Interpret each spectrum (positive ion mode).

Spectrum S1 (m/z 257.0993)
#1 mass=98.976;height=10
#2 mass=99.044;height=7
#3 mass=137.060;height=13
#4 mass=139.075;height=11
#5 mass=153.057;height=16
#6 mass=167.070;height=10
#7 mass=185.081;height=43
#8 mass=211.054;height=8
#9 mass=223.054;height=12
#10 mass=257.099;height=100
The ion is C10H18NaO6+. Another ion of the same compound would help confirm this. It comes off at 1.8 min.

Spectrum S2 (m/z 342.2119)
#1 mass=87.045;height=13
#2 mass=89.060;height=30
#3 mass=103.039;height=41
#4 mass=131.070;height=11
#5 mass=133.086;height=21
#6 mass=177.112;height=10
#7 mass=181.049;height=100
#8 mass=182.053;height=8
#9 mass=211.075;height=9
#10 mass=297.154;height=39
Tentative composition C14H32NO8+. (p = 0.67). It comes off at 1.7 min.
Peaks: 87.045 = C4H7O2+; 89.060 = C4H9O2+; 103.039 = C4H7O3+; 131.070 = C6H11O3+; 177.112 = C8H17O4+; 181.049 = C9H9O4+; 297.154 = C12H25O8+

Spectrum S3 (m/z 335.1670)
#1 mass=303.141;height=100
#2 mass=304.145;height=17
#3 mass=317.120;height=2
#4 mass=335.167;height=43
Precursor loses CH4O to 303.141. Candidate ion formulas, none certain: C19H27O3S+, score 0.27. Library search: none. It comes off at 1.7 min.

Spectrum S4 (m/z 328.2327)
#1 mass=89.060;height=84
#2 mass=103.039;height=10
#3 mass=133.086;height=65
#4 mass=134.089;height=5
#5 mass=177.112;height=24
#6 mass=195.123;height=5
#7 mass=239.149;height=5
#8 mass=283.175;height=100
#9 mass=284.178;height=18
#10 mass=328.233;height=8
[M+NH4]+ of C14H30O7; best candidate, uncertain: CCOCCOCCOCCOCCOCCOCCO. (p = 0.62). It comes off at 1.6 min.
Candidates for C14H30O7 [M+NH4]+, with the chance of each: CCOCCOCCOCCOCCOCCOCCO, p=0.62; other, p=0.38
Peaks: 89.060 = C4H9O2+; 103.039 = C4H7O3+; 177.112 = C8H17O4+; 195.123 = C8H19O5+; 239.149 = C10H23O6+; 283.175 = C12H27O7+; 328.233 = C14H34NO7+ precursor

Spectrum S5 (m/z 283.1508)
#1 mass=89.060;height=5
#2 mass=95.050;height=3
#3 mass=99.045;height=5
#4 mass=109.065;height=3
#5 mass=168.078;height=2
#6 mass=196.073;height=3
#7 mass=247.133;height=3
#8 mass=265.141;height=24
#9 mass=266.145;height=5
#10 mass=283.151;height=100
Ion C13H24NaO5+, likely [M+Na]+ of C13H24O5; structure open. (p = 0.84). It comes off at 2.1 min.
Peaks: 89.060 = C4H9O2+; 95.050 = C6H7O+; 99.045 = C5H7O2+; 109.065 = C7H9O+; 265.141 = C13H22NaO4+; 283.151 = C13H24NaO5+ precursor

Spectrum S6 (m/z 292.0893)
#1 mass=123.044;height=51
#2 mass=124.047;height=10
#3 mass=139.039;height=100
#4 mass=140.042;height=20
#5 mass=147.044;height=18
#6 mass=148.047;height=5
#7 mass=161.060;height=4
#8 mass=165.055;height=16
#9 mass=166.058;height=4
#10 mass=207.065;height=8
Ion C15H15O6+, likely [M+H]+ of C15H14O6; structure open. The selected precursor is its M+1 isotope peak. (p = 0.78). It comes off at 1.8 min.

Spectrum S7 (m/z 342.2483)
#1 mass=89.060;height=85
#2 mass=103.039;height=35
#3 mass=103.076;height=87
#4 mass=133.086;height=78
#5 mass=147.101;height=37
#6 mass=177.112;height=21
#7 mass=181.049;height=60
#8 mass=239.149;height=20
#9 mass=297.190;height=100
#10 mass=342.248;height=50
Ion C15H36NO7+, likely [M+NH4]+ of C15H32O7; structure open. (p = 0.76). It comes off at 2.0 min.
Peaks: 89.060 = C4H9O2+; 103.039 = C4H7O3+; 103.076 = C5H11O2+; 147.101 = C7H15O3+; 177.112 = C8H17O4+; 239.149 = C10H23O6+; 297.190 = C13H29O7+; 342.248 = C15H36NO7+ precursor

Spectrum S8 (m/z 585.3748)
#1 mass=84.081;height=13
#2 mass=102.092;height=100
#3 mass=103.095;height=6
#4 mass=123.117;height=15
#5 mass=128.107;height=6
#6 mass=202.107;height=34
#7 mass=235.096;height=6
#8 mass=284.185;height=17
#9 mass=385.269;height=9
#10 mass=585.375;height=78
Tentative composition C30H53N2O9+. (p = 0.69). It comes off at 2.0 min.
Candidates for C30H52N2O9 [M+H]+, with the chance of each: CC1(C)CC(OC(=O)CCC(=O)OC2CC(C)(C)N(CCOC(=O)CCC(=O)O)C(C)(C)C2)CC(C)(C)N1CCO (in silico), p=0.10; other, p=0.90
Peaks: 84.081 = C5H10N+; 102.092 = C5H12NO+; 123.117 = C9H15+; 128.107 = C7H14NO+; 202.107 = C9H16NO4+; 284.185 = C15H26NO4+; 385.269 = C20H37N2O5+; 585.375 = C30H53N2O9+ precursor

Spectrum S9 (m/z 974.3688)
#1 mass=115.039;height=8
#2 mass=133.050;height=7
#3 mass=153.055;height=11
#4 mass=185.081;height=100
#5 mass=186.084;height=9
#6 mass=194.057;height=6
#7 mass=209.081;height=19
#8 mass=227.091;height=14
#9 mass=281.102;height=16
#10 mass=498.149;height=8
Tentative composition C40H64NO26+. (p = 0.67). It comes off at 1.9 min.
Peaks: 115.039 = C5H7O3+; 133.050 = C5H9O4+; 153.055 = C8H9O3+; 185.081 = C9H13O4+; 209.081 = C11H13O4+; 227.091 = C11H15O5+; 281.102 = C14H17O6+; 498.149 = C36H20NO2+

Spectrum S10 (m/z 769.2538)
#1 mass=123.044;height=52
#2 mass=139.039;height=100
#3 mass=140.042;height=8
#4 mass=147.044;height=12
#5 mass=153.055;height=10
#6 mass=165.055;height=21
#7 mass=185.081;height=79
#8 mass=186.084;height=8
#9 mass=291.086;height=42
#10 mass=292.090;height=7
Tentative composition C35H45O19+. (p = 0.67). It comes off at 1.8 min.
Peaks: 123.044 = C7H7O2+; 139.039 = C7H7O3+; 147.044 = C9H7O2+; 153.055 = C8H9O3+; 165.055 = C9H9O3+; 185.081 = C9H13O4+; 291.086 = C15H15O6+

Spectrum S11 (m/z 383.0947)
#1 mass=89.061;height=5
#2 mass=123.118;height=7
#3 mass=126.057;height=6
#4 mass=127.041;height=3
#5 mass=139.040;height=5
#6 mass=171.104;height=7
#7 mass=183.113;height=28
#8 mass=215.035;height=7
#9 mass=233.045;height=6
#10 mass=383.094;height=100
The ion is C15H20NaO10+. This scan alone may not settle the call. It comes off at 1.6 min.

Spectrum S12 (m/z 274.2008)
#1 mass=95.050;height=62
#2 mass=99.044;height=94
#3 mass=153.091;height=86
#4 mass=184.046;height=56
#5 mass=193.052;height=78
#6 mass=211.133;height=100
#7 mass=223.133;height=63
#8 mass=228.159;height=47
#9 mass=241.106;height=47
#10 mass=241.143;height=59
Tentative composition C14H28NO4+. Some main peaks are unassigned, so the spectrum may be mixed. It comes off at 2.0 min.

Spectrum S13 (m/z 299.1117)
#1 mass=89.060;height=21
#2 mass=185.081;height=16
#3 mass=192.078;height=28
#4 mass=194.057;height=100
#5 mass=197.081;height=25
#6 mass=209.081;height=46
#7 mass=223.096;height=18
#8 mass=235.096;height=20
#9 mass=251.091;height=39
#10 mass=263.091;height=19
Ion C14H19O7+, likely [M+H]+ of C14H18O7; structure open. (p = 0.82). It comes off at 1.8 min.
Peaks: 89.060 = C4H9O2+; 185.081 = C9H13O4+; 192.078 = C11H12O3+•; 194.057 = C10H10O4+•; 197.081 = C10H13O4+; 209.081 = C11H13O4+; 223.096 = C12H15O4+; 235.096 = C13H15O4+; 251.091 = C13H15O5+; 263.091 = C14H15O5+

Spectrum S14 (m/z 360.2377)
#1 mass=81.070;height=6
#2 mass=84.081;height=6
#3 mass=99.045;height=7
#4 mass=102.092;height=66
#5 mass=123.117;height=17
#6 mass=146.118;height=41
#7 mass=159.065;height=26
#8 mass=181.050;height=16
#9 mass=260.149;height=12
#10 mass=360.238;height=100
Ion C18H34NO6+, likely [M+H]+ of C18H33NO6; structure open. This scan alone may not settle the call. (p = 0.90). It comes off at 2.1 min.
Peaks: 81.070 = C6H9+; 84.081 = C5H10N+; 99.045 = C5H7O2+; 102.092 = C5H12NO+; 123.117 = C9H15+; 146.118 = C7H16NO2+; 159.065 = C7H11O4+; 181.050 = C9H9O4+; 260.149 = C12H22NO5+; 360.238 = C18H34NO6+ precursor

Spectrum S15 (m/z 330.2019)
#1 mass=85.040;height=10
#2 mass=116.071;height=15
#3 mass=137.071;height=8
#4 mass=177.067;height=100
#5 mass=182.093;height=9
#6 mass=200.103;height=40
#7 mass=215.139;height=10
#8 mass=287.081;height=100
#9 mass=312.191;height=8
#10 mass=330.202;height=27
Tentative composition C15H28N3O5+. This scan alone may not settle the call. It comes off at 1.9 min.

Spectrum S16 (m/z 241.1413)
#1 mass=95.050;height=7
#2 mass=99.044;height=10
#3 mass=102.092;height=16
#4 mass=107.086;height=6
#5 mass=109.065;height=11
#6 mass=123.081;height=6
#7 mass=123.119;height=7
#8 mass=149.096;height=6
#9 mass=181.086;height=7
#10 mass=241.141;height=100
Tentative composition C11H22NaO4+. This scan alone may not settle the call. It comes off at 1.7 min.

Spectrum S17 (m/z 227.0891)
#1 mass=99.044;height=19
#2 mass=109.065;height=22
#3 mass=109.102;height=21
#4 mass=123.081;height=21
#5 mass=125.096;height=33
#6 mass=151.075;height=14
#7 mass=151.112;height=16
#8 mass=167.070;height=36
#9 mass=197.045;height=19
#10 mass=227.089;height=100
The ion is C9H16NaO5+. Another ion of the same compound would help confirm this. It comes off at 1.6 min.

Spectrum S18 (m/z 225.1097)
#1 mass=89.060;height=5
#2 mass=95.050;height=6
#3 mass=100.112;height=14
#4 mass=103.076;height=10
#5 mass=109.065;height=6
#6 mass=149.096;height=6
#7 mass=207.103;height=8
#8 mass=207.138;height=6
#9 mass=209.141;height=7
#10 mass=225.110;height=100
Ion C10H18NaO4+, likely [M+Na]+ of C10H18O4; structure open. (p = 0.76). It comes off at 1.4 min.
Peaks: 89.060 = C4H9O2+; 95.050 = C6H7O+; 103.076 = C5H11O2+; 109.065 = C7H9O+; 149.096 = C10H13O+; 225.110 = C10H18NaO4+ precursor

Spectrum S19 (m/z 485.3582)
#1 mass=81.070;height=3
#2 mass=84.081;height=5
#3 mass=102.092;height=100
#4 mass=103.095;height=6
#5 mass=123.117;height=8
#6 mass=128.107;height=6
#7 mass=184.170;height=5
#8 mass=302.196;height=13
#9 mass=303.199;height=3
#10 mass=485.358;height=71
[M+H]+ of C26H48N2O6, probably CC1(C)CC(OC(=O)CCC(=O)OC2CC(C)(C)N(CCO)C(C)(C)C2)CC(C)(C)N1CCO. Likely class: Piperidines. (p = 0.72). It comes off at 1.6 min.
Candidates for C26H48N2O6 [M+H]+, with the chance of each: CC1(C)CC(OC(=O)CCC(=O)OC2CC(C)(C)N(CCO)C(C)(C)C2)CC(C)(C)N1CCO, p=0.72; CCON1C(C)(C)CC(OC(=O)CCC(=O)OC2CC(C)(C)N(OCC)C(C)(C)C2)CC1(C)C, p=0.04; other, p=0.24
Peaks: 84.081 = C5H10N+ tetrahydropyridinium (piperidine type); 102.092 = C5H12NO+; 123.117 = C9H15+; 128.107 = C7H14NO+; 184.170 = C11H22NO+ (*C1CC(C)(C)N(CCO)C(C)(C)C1); 302.196 = C15H28NO5+ (*OC(=O)CCC(=O)OC1CC(C)(C)N(CCO)C(C)(C)C1); 485.358 = C26H49N2O6+ precursor

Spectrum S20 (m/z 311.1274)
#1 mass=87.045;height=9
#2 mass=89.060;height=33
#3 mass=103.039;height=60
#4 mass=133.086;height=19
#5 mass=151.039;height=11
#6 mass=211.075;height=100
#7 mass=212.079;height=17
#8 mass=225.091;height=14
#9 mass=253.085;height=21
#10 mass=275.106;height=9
Tentative composition C19H19O4+. The call may need more than this one scan. (p = 0.55). It comes off at 2.0 min.
Peaks: 87.045 = C4H7O2+; 103.039 = C4H7O3+; 151.039 = C8H7O3+; 211.075 = C14H11O2+; 225.091 = C15H13O2+; 253.085 = C16H13O3+; 275.106 = C19H15O2+

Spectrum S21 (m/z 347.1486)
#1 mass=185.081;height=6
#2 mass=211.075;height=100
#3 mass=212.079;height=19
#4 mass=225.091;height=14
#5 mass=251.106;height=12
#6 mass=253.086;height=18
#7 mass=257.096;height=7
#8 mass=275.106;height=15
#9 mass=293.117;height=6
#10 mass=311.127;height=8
Tentatively Oc1ccc2cc1-c1cc(ccc1O)CC(O)C(O)CC(O)C(O)C2 or a related isomer (C19H22O6, [M+H]+). (p = 0.51). It comes off at 2.0 min.
Candidates for C19H22O6 [M+H]+, with the chance of each: Oc1ccc2cc1-c1cc(ccc1O)CC(O)C(O)CC(O)C(O)C2, p=0.35; Oc1ccc2cc1-c1cc(ccc1O)CC(O)C(O)C(O)CC(O)C2, p=0.11; other, p=0.54
Peaks: 185.081 = C9H13O4+; 211.075 = C14H11O2+; 225.091 = C15H13O2+; 251.106 = C17H15O2+; 253.086 = C16H13O3+; 257.096 = C19H13O+; 275.106 = C19H15O2+; 293.117 = C19H17O3+; 311.127 = C19H19O4+

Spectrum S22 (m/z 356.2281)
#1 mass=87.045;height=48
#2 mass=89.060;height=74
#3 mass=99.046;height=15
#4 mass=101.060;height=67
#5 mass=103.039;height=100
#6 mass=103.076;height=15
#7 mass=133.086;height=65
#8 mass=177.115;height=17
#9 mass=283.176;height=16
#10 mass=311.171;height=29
Ion C15H34NO8+, likely [M+NH4]+ of C15H30O8; structure open. (p = 0.79). It comes off at 2.0 min.
Peaks: 87.045 = C4H7O2+; 89.060 = C4H9O2+; 101.060 = C5H9O2+; 103.039 = C4H7O3+; 103.076 = C5H11O2+; 177.115 = C11H15NO+•; 283.176 = C12H27O7+; 311.171 = C13H27O8+

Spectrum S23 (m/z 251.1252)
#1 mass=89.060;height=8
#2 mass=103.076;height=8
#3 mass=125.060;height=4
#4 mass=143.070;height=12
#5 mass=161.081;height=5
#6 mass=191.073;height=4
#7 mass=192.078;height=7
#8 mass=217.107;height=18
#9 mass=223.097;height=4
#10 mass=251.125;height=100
Tentative composition C12H20NaO4+. (p = 0.64). It comes off at 1.9 min.
Peaks: 89.060 = C4H9O2+; 103.076 = C5H11O2+; 125.060 = C7H9O2+; 143.070 = C7H11O3+; 161.081 = C7H13O4+; 251.125 = C12H20NaO4+ precursor

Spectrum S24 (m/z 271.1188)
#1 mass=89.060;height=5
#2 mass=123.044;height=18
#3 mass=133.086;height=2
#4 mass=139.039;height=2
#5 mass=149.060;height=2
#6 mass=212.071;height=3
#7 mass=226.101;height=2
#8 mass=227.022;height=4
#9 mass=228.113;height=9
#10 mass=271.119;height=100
Precursor loses HNCO to 228.113. Fragments with one fitting formula: 123.044 C7H7O2+, 89.060 C4H9O2+. No confident formula. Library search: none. It comes off at 1.7 min.

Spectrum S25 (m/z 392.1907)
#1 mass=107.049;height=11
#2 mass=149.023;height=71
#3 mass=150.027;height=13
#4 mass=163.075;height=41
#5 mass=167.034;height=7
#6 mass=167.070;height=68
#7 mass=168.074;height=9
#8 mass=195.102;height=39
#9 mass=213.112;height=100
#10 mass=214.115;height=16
Tentatively Dihydrosyringin, COc1cc(CCCO)cc(OC)c1OC1OC(CO)C(O)C(O)C1O or a related isomer (C17H26O9, [M+NH4]+). (p = 0.62). It comes off at 1.8 min.
Candidates for C17H26O9 [M+NH4]+, with the chance of each: Dihydrosyringin, COc1cc(CCCO)cc(OC)c1OC1OC(CO)C(O)C(O)C1O, p=0.62; other, p=0.38
Peaks: 107.049 = C7H7O+; 149.023 = C8H5O3+; 163.075 = C10H11O2+; 167.034 = C8H7O4+; 167.070 = C9H11O3+; 195.102 = C11H15O3+; 213.112 = C11H17O4+

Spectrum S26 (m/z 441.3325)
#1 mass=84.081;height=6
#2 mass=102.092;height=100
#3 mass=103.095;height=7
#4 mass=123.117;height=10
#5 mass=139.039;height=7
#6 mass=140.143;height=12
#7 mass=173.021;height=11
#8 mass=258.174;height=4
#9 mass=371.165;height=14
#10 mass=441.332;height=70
Tentative composition C24H45N2O5+. Another ion of the same compound would help confirm this. (p = 0.62). It comes off at 1.7 min.
Peaks: 84.081 = C5H10N+; 102.092 = C5H12NO+; 123.117 = C9H15+; 139.039 = C7H7O3+; 140.143 = C9H18N+; 441.332 = C24H45N2O5+ precursor

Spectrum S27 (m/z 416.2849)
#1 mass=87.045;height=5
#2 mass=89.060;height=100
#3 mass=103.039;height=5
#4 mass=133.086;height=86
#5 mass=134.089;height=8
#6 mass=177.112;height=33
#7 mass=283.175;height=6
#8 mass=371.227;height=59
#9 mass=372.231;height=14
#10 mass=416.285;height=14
Ion C18H42NO9+, likely [M+NH4]+ of C18H38O9; structure open. (p = 0.84). It comes off at 2.0 min.
Candidates for C18H38O9 [M+NH4]+, with the chance of each: 3,6,9,12,15,18,21,24-octaoxahexacosan-1-ol, CCOCCOCCOCCOCCOCCOCCOCCOCCO, p=0.41; other, p=0.59
Peaks: 87.045 = C4H7O2+; 89.060 = C4H9O2+; 103.039 = C4H7O3+; 177.112 = C8H17O4+; 283.175 = C12H27O7+; 371.227 = C16H35O9+; 416.285 = C18H42NO9+ precursor

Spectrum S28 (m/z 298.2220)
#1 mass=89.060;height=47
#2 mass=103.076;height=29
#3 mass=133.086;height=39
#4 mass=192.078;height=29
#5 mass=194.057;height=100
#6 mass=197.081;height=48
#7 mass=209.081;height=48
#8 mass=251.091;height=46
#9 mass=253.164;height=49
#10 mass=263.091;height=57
Ion C13H32NO6+, likely [M+NH4]+ of C13H28O6; structure open. Some main peaks are unassigned, so the spectrum may be mixed. It comes off at 1.8 min.

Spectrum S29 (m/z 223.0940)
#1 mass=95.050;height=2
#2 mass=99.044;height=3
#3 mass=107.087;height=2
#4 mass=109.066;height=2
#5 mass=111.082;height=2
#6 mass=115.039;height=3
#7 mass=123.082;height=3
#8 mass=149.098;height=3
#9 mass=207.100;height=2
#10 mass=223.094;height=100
Ion C10H16NaO4+, likely [M+Na]+ of C10H16O4; structure open. It comes off at 1.6 min.

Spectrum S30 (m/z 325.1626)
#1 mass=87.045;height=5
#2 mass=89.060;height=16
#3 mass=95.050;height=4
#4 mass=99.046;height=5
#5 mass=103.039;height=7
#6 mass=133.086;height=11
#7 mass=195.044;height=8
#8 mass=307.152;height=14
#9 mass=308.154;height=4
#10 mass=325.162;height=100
Tentative composition C15H26NaO6+. This scan alone may not settle the call. It comes off at 2.0 min.

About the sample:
Listed for the study as a whole: Homo sapiens, environmental samples
Acquired on: Orbitrap (Q-Exactive)
Study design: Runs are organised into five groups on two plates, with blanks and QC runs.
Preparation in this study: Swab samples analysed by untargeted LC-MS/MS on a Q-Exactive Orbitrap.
Sample metadata: material: swab
